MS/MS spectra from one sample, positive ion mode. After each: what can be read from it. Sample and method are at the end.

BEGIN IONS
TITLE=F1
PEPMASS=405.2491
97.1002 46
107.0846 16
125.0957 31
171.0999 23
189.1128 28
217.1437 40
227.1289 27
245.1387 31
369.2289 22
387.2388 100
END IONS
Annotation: Tentative composition C20H37O8+. tR 209 s.
Peaks:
- 387.2388: C20H35O7+ loss of H2O
- 369.2289: C20H33O6+ loss of 2 H2O
- 245.1387: C12H21O5+
- 227.1289: C12H19O4+
- 217.1437: C11H21O4+
- 189.1128: C9H17O4+
- 125.0957: C8H13O+
- 107.0846: C8H11+
- 97.1002: C7H13+

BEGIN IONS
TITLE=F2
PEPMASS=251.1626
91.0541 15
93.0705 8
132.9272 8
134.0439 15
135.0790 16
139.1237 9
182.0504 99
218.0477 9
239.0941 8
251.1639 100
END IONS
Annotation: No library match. No formula scored well. Low-mass fragments fit 91.0541 C7H7+. tR 205 s.

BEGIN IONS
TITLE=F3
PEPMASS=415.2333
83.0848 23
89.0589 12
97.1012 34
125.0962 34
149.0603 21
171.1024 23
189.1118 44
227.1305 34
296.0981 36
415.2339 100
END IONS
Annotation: The ion is C21H35O8+. A better scan would help confirm this. tR 214 s.
Peaks:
- 415.2339: C21H35O8+ (precursor)
- 189.1118: C9H17O4+
- 171.1024: C9H15O3+
- 149.0603: C9H9O2+
- 125.0962: C8H13O+
- 97.1012: C7H13+
- 89.0589: C4H9O2+
- 83.0848: C6H11+

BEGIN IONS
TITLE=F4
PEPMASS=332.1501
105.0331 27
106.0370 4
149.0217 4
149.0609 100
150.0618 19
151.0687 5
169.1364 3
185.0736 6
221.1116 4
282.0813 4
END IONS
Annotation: The ion is C18H22NO5+. A better scan would help confirm this. tR 222 s.

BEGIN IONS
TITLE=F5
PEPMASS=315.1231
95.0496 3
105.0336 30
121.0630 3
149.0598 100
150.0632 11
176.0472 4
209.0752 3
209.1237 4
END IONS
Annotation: Tentatively Diethylene glycol dibenzoate, O=C(OCCOCCOC(=O)c1ccccc1)c1ccccc1 or a related isomer (C18H18O5, [M+H]+). A better scan would help confirm this. tR 202 s.
Candidates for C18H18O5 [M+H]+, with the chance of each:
- 0.36 Diethylene glycol dibenzoate, O=C(OCCOCCOC(=O)c1ccccc1)c1ccccc1
- 0.64 other
Peaks:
- 149.0598: C9H9O2+
- 105.0336: C7H5O+

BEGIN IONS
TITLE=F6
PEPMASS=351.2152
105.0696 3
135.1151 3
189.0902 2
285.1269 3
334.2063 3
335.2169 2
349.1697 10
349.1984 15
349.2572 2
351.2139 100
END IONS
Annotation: Tentative composition C18H32NaO5+. A better scan would help confirm this. tR 200 s.

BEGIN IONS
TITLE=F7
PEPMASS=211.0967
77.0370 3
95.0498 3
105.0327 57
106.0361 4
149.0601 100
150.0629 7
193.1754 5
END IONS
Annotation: [M+H]+ of C11H14O4, probably 2-(2-Hydroxyethoxy)ethyl benzoate, O=C(OCCOCCO)c1ccccc1. tR 196 s.
Candidates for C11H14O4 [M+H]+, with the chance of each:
- 0.74 2-(2-Hydroxyethoxy)ethyl benzoate, O=C(OCCOCCO)c1ccccc1
- 0.26 other
Peaks:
- 149.0601: C9H9O2+ loss of C2H6O2
- 105.0327: C7H5O+ benzoyl

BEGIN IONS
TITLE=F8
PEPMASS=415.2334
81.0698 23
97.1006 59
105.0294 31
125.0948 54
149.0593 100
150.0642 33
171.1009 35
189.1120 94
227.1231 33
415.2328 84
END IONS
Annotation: Tentative composition C21H35O8+. A better scan would help confirm this. tR 215 s.
Peaks:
- 415.2328: C21H35O8+ (precursor)
- 189.1120: C9H17O4+
- 171.1009: C9H15O3+
- 149.0593: C9H9O2+
- 125.0948: C8H13O+
- 97.1006: C7H13+
- 81.0698: C6H9+

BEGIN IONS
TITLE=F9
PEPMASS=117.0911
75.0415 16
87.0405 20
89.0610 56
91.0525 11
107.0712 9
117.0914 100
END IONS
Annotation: The ion is C6H13O2+. A better scan would help confirm this. tR 194 s.

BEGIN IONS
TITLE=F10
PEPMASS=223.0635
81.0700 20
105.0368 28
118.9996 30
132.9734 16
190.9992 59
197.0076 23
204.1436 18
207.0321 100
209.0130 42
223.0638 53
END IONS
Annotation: Tentative composition C9H19S3+. A better scan would help confirm this. Some main peaks are unassigned, so the spectrum may be mixed. tR 226 s.

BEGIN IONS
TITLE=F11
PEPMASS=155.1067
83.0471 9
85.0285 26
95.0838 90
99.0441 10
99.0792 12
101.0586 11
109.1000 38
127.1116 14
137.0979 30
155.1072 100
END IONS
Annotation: The ion is C9H15O2+. A better scan would help confirm this. tR 199 s.

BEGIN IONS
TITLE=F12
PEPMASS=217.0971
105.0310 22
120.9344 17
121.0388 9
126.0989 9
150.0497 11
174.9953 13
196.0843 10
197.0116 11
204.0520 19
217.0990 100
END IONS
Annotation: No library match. No formula scored well. tR 228 s.

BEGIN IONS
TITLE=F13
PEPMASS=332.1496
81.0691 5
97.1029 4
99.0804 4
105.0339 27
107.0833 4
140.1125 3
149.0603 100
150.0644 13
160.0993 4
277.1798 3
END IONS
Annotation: The ion is C18H22NO5+. A better scan would help confirm this. tR 221 s.
Peaks:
- 149.0603: C9H9O2+
- 105.0339: C7H5O+
- 81.0691: C6H9+

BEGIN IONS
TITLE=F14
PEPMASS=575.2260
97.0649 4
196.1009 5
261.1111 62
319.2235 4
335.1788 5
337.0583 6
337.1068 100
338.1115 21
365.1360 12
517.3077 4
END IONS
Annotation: Tentative composition C31H36NaO9+. tR 215 s.

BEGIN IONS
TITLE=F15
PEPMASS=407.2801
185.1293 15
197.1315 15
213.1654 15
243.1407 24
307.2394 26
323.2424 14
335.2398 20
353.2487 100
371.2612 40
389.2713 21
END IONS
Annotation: The ion is C24H39O5+. A better scan would help confirm this. tR 219 s.

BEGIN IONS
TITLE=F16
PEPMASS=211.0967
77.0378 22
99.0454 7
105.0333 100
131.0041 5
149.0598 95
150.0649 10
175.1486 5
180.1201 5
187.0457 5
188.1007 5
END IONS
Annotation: [M+H]+ of C11H14O4; best candidate, uncertain: 2-(2-Hydroxyethoxy)ethyl benzoate, O=C(OCCOCCO)c1ccccc1. A better scan would help confirm this. tR 218 s.
Candidates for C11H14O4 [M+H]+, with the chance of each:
- 0.66 2-(2-Hydroxyethoxy)ethyl benzoate, O=C(OCCOCCO)c1ccccc1
- 0.34 other
Peaks:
- 149.0598: C9H9O2+ loss of C2H6O2
- 105.0333: C7H5O+
- 77.0378: C6H5+

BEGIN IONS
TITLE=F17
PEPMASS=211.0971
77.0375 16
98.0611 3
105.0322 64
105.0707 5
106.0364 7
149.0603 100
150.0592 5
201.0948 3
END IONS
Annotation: [M+H]+ of C11H14O4; best candidate, uncertain: 2-(2-Hydroxyethoxy)ethyl benzoate, O=C(OCCOCCO)c1ccccc1. Class: Benzene and substituted derivatives. A better scan would help confirm this. tR 198 s.
Candidates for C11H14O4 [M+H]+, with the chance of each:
- 0.66 2-(2-Hydroxyethoxy)ethyl benzoate, O=C(OCCOCCO)c1ccccc1
- 0.34 other
Peaks:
- 149.0603: C9H9O2+ loss of C2H6O2
- 105.0707: C8H9+
- 77.0375: C6H5+

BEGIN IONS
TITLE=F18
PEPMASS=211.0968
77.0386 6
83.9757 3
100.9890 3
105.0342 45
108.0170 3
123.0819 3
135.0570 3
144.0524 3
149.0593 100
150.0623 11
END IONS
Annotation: [M+H]+ of C11H14O4; best candidate, uncertain: 2-(2-Hydroxyethoxy)ethyl benzoate, O=C(OCCOCCO)c1ccccc1. Class: Benzene and substituted derivatives. A better scan would help confirm this. tR 221 s.
Candidates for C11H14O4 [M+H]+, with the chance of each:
- 0.66 2-(2-Hydroxyethoxy)ethyl benzoate, O=C(OCCOCCO)c1ccccc1
- 0.34 other
Peaks:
- 149.0593: C9H9O2+ loss of C2H6O2
- 105.0342: C7H5O+
- 77.0386: C6H5+

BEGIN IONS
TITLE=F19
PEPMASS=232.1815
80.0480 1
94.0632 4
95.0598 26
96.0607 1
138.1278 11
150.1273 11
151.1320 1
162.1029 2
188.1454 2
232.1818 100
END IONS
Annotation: Ion C14H22N3+, likely [M+H]+ of C14H21N3; structure open. tR 194 s.
Peaks:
- 232.1818: C14H22N3+ (precursor)
- 162.1029: C9H12N3+ loss of C5H10
- 150.1273: C10H16N+ loss of C4H6N2
- 138.1278: C9H16N+ loss of C5H6N2
- 95.0598: C5H7N2+

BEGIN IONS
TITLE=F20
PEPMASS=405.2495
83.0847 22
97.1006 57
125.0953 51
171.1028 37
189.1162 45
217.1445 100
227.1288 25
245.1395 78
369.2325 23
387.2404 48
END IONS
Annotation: Tentative composition C20H37O8+. tR 207 s.
Peaks:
- 387.2404: C20H35O7+ loss of H2O
- 245.1395: C12H21O5+
- 227.1288: C12H19O4+
- 217.1445: C11H21O4+
- 171.1028: C9H15O3+
- 125.0953: C8H13O+
- 97.1006: C7H13+
- 83.0847: C6H11+

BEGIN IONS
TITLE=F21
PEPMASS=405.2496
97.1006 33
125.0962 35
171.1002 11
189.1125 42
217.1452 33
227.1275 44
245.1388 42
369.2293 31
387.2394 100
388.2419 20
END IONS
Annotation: Tentative composition C20H37O8+. tR 208 s.
Peaks:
- 387.2394: C20H35O7+ loss of H2O
- 369.2293: C20H33O6+ loss of 2 H2O
- 245.1388: C12H21O5+
- 227.1275: C12H19O4+
- 189.1125: C9H17O4+
- 171.1002: C9H15O3+
- 125.0962: C8H13O+
- 97.1006: C7H13+

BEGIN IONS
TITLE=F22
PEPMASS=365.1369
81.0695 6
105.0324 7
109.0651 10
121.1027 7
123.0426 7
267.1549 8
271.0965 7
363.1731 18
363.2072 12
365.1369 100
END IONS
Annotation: Tentative composition C20H22NaO5+. A better scan would help confirm this. tR 197 s.

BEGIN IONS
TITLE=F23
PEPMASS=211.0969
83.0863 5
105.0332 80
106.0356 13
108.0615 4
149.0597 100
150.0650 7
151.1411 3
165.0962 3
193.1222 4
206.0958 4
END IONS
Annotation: Ion C11H15O4+, likely [M+H]+ of C11H14O4; structure open. A better scan would help confirm this. tR 219 s.
Candidates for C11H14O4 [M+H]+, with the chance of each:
- 0.34 2-(2-Hydroxyethoxy)ethyl benzoate, O=C(OCCOCCO)c1ccccc1
- 0.21 2-(methoxymethoxy)ethyl benzoate, COCOCCOC(=O)c1ccccc1
- 0.45 other
Peaks:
- 149.0597: C9H9O2+ loss of C2H6O2
- 105.0332: C7H5O+
- 83.0863: C6H11+

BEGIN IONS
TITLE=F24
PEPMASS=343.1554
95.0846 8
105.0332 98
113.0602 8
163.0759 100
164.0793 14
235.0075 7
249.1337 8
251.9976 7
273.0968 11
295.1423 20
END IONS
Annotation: [M+H]+ of C20H22O5; probably Di(propylene glycol) dibenzoate, CC(COCC(C)OC(=O)c1ccccc1)OC(=O)c1ccccc1 or a near isomer. tR 221 s.
Candidates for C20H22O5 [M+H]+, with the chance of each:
- 0.43 Di(propylene glycol) dibenzoate, CC(COCC(C)OC(=O)c1ccccc1)OC(=O)c1ccccc1
- 0.13 3-(2-benzoyloxypropoxy)propyl benzoate, CC(COCCCOC(=O)c1ccccc1)OC(=O)c1ccccc1
- 0.11 2-(2-benzoyloxypropoxy)propyl benzoate, CC(COC(=O)c1ccccc1)OCC(C)OC(=O)c1ccccc1
- 0.11 3-(3-benzoyloxypropoxy)propyl benzoate, O=C(OCCCOCCCOC(=O)c1ccccc1)c1ccccc1
- 0.22 other
Peaks:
- 163.0759: C10H11O2+
- 113.0602: C6H9O2+
- 105.0332: C7H5O+
- 95.0846: C7H11+

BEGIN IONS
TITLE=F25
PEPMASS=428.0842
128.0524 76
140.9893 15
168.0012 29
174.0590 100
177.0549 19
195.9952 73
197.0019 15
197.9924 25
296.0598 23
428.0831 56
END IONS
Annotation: [M+H]+ of C18H19ClFN3O4S, probably Cc1onc(-c2c(F)cccc2Cl)c1C(=O)NCC1NC(C(=O)O)C(C)(C)S1. Class: Carboxylic acids and derivatives. tR 196 s.
Candidates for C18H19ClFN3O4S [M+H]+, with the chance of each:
- 0.72 Cc1onc(-c2c(F)cccc2Cl)c1C(=O)NCC1NC(C(=O)O)C(C)(C)S1
- 0.28 other
Peaks:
- 428.0831: C18H20ClFN3O4S+ (precursor)
- 174.0590: C7H12NO2S+
- 128.0524: C6H10NS+

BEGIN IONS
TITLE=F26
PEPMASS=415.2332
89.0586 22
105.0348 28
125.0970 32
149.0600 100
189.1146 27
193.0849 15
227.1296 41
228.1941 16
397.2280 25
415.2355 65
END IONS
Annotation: The ion is C21H35O8+. A better scan would help confirm this. tR 214 s.
Peaks:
- 415.2355: C21H35O8+ (precursor)
- 193.0849: C11H13O3+
- 149.0600: C9H9O2+
- 125.0970: C8H13O+
- 89.0586: C4H9O2+

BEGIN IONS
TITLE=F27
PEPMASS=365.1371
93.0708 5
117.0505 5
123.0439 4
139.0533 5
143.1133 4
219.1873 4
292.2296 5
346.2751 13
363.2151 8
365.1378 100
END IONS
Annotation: Tentative composition C20H22NaO5+. A better scan would help confirm this. tR 216 s.

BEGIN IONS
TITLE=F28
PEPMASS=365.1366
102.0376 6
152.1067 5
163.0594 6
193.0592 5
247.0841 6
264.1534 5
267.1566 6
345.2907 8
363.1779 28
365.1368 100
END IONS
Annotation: Tentative composition C20H22NaO5+. A better scan would help confirm this. tR 195 s.

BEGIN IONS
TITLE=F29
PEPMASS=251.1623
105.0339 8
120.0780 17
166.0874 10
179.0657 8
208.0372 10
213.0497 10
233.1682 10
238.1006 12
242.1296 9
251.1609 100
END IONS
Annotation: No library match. No formula scored well. tR 203 s.

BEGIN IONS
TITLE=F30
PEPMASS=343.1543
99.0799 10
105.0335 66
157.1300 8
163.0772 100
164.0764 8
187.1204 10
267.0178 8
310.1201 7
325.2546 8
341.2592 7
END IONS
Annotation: The ion is C20H23O5+. Some main peaks are unassigned, so the spectrum may be mixed. tR 223 s.

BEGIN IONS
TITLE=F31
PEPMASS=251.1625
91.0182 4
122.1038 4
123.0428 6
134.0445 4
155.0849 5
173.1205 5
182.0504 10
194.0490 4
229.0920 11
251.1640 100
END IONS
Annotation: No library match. No formula scored well. tR 204 s.

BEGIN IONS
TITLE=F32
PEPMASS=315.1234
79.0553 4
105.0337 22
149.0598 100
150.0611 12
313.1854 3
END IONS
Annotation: Tentatively Diethylene glycol dibenzoate, O=C(OCCOCCOC(=O)c1ccccc1)c1ccccc1 or a related isomer (C18H18O5, [M+H]+). A better scan would help confirm this. tR 196 s.
Candidates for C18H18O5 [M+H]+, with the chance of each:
- 0.39 Diethylene glycol dibenzoate, O=C(OCCOCCOC(=O)c1ccccc1)c1ccccc1
- 0.61 other
Peaks:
- 149.0598: C9H9O2+
- 105.0337: C7H5O+

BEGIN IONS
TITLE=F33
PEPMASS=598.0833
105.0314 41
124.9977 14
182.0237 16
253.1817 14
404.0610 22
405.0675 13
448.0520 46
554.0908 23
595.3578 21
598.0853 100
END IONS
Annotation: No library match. No formula scored well. Losses from the precursor: CO2 to 554.0908. tR 224 s.

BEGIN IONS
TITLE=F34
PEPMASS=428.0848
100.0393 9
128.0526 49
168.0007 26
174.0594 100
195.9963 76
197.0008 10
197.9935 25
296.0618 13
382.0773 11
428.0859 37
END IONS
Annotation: [M+H]+ of C18H19ClFN3O4S, probably Cc1onc(-c2c(F)cccc2Cl)c1C(=O)NCC1NC(C(=O)O)C(C)(C)S1. Class: Carboxylic acids and derivatives. tR 197 s.
Candidates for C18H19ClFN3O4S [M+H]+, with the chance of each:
- 0.74 Cc1onc(-c2c(F)cccc2Cl)c1C(=O)NCC1NC(C(=O)O)C(C)(C)S1
- 0.26 other
Peaks:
- 428.0859: C18H20ClFN3O4S+ (precursor)
- 382.0773: C17H18ClFN3O2S+ loss of CH2O2
- 174.0594: C7H12NO2S+
- 168.0007: C8H4ClFN+
- 128.0526: C6H10NS+
- 100.0393: C4H6NO2+

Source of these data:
Organism or sample type: Homo sapiens
Instrument: maXis
Study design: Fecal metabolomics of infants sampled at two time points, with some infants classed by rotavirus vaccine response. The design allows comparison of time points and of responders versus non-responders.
This injection: recent antibiotic use: <1 month; material: stool; extract: ethanol extraction
Dataset: CMI - UVA Fecal Metabolomics 10.11.2018
Keywords: CMI, GNPS, Fecal, Metabolomics
Repository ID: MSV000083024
